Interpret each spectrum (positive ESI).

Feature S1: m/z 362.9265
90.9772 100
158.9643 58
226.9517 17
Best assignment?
Likely salt cluster ion: C5H5O10Na6+. RT = 8.7 min

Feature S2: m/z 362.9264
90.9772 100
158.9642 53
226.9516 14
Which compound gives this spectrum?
Likely salt cluster ion: C5H5O10Na6+. RT = 8.6 min

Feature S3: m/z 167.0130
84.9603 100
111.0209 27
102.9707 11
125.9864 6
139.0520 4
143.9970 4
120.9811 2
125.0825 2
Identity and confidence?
Likely inorganic or metal-containing ion. RT = 7.8 min

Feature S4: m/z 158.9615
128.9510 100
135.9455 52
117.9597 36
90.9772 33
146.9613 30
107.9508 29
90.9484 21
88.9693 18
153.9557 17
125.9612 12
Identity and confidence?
Likely inorganic or metal-containing ion. RT = 5.8 min

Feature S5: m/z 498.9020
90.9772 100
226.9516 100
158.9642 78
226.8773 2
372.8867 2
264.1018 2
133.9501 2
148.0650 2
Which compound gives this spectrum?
Likely salt cluster ion: C7H3O10F6Na6+. RT = 8.1 min

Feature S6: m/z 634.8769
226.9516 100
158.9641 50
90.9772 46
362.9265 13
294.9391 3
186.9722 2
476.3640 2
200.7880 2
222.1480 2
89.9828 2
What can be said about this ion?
Likely inorganic or metal-containing ion. RT = 8.8 min

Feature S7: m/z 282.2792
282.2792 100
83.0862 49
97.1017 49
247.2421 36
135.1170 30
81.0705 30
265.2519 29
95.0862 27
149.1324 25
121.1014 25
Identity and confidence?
A weak lead: FA 18:1 amide, C18H35NO, [M+H]+. RT = 8.3 min.
Peak assignments: 81.0705 C6H9+ | 83.0862 C6H11+ | 95.0862 C7H11+ | 97.1017 C7H13+ | 121.1014 C9H13+ | 135.1170 C10H15+ | 149.1324 C11H17+ | 247.2421 C18H31+ | 282.2792 precursor

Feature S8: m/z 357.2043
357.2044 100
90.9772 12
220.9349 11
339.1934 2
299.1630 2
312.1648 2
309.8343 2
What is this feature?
Ion formula probably C20H30NaO4+. RT = 5.2 min

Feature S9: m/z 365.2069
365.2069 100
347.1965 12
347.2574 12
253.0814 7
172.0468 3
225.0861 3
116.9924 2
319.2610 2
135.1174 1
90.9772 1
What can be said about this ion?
Precursor loses H2O to 347.1965. Small ions: 135.1174 C10H15+. RT = 6.5 min

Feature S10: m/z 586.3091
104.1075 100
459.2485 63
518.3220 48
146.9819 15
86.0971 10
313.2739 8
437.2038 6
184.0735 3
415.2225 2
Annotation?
Small ions: 104.1075 C5H14NO+, 86.0971 C5H12N+. Possible markers: 104.1075 (choline). RT = 5.8 min

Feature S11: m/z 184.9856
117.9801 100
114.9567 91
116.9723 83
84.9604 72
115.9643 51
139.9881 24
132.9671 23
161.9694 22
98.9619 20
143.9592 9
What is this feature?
Likely inorganic or metal-containing ion. RT = 6.5 min

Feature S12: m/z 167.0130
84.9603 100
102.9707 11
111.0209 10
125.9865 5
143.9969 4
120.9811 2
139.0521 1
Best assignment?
Likely inorganic or metal-containing ion. RT = 6.6 min

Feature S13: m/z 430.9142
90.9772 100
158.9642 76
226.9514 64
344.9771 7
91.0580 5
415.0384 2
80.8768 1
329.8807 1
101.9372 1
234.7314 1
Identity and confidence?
Likely salt cluster ion: C6H6O12Na7+. RT = 7.5 min

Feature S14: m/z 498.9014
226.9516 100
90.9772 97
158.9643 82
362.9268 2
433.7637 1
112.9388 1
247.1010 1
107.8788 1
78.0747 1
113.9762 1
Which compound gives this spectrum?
Likely salt cluster ion: C7H3O10F6Na6+. RT = 8.7 min

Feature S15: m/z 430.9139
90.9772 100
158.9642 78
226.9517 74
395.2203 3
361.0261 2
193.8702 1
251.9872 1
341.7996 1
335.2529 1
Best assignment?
Likely salt cluster ion: C6H6O12Na7+. RT = 7.9 min

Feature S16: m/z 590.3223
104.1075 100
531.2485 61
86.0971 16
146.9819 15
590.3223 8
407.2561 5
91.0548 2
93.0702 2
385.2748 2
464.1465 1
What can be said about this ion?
A weak lead: LPC 22:6, C30H50NO7P, [M+Na]+. RT = 5.5 min.
Peak assignments: 86.0971 C5H12N+ | 104.1075 C5H14NO+ | 146.9819 C2H5NaO4P+ | 531.2485 C27H41NaO7P+ | 590.3223 precursor

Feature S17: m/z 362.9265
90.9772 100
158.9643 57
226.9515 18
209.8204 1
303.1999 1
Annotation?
Likely inorganic or metal-containing ion. RT = 7.7 min

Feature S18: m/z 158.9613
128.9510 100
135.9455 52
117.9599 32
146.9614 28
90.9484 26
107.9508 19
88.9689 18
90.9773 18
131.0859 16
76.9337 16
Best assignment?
Likely inorganic or metal-containing ion. RT = 5.3 min

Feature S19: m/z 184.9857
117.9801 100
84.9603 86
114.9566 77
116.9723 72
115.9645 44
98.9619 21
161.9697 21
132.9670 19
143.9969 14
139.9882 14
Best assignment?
Likely inorganic or metal-containing ion. RT = 5.1 min

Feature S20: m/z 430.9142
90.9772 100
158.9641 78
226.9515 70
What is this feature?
Likely salt cluster ion: C6H6O12Na7+. RT = 8.7 min

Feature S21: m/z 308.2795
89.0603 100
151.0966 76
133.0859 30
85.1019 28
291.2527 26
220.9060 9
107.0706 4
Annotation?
Tentatively 2-[2-(2-decoxyethoxy)ethoxy]ethanol, CCCCCCCCCCOCCOCCOCCO or a related isomer (C16H34O4, [M+NH4]+). RT = 6.2 min.
Candidates for C16H34O4 [M+NH4]+, with the chance of each: 2-[2-(2-decoxyethoxy)ethoxy]ethanol, CCCCCCCCCCOCCOCCOCCO: 56% | 2-[2-[2-(8-methylnonoxy)ethoxy]ethoxy]ethanol, CC(C)CCCCCCCOCCOCCOCCO: 11% | not listed: 33%
Peak assignments: 85.1019 C6H13+ | 151.0966 C6H15O4+ | 291.2527 C16H35O4+

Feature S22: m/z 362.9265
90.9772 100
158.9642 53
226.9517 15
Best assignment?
Likely salt cluster ion: C5H5O10Na6+. RT = 9.0 min

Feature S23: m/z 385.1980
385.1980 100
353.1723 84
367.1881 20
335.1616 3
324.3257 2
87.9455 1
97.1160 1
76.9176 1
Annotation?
Ion formula probably C21H30NaO5+. This scan alone may not settle the call. RT = 5.6 min.
Peak assignments: 353.1723 C20H26NaO4+ | 367.1881 C21H28NaO4+ | 385.1980 precursor

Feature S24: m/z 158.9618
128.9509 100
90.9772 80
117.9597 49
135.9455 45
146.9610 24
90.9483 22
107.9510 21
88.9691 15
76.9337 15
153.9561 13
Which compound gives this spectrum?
Likely inorganic or metal-containing ion. RT = 6.5 min

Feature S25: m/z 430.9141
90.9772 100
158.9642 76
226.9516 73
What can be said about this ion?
Likely salt cluster ion: C6H6O12Na7+. RT = 8.8 min

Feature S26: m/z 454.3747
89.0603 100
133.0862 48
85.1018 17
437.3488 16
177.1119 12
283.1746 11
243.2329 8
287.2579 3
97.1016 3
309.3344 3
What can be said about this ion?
Tentatively CCCCCCCCCCCOCCOCCOCCOCCOCCOCCO or a related isomer (C23H48O7, [M+NH4]+). RT = 6.7 min.
Candidates for C23H48O7 [M+NH4]+, with the chance of each: CCCCCCCCCCCOCCOCCOCCOCCOCCOCCO: 66% | not listed: 34%
Peak assignments: 85.1018 C6H13+ | 89.0603 C4H9O2+ | 133.0862 C6H13O3+ | 177.1119 C8H17O4+ | 243.2329 C15H31O2+ | 437.3488 C23H49O7+

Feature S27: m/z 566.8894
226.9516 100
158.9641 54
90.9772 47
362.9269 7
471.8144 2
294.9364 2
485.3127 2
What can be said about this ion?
Likely inorganic or metal-containing ion. RT = 8.5 min

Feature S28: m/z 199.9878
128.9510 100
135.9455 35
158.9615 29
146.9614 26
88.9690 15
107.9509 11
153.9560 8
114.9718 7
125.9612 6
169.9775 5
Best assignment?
Likely inorganic or metal-containing ion. RT = 5.2 min

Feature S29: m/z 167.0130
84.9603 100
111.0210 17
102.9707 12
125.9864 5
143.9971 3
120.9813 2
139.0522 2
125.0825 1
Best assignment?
Likely inorganic or metal-containing ion. RT = 7.3 min

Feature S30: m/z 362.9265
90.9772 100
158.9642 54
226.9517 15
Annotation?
Likely salt cluster ion: C5H5O10Na6+. RT = 8.9 min

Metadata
Organism or sample type: Stachytarpheta cayennensis
Instrument: Q Exactive
Preparation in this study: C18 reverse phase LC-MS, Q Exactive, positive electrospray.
Latitude and longitude as deposited: 21.64 N, 158.07 W
Extract: methanol-water (4:1)
Material: plant
Method: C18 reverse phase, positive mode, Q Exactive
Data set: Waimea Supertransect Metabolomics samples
